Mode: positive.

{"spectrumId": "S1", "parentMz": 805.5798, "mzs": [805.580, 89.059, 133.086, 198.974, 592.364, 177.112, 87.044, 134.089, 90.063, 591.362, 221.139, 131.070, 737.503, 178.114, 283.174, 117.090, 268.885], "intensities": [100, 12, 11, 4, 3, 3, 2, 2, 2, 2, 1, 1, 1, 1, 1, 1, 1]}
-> Best ion formula, uncertain: C42H86KO11+. Another ion of the same compound would help confirm this. Confidence 0.63. RT = 13.8 min

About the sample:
Organism or sample type: Escherichia coli
Acquired on: Orbitrap ID-X
Study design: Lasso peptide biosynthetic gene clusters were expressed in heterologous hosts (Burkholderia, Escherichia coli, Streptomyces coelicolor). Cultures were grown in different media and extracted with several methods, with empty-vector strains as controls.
Method: Orbitrap ID-X LC-MS/MS
Extract: XAD resin
Project: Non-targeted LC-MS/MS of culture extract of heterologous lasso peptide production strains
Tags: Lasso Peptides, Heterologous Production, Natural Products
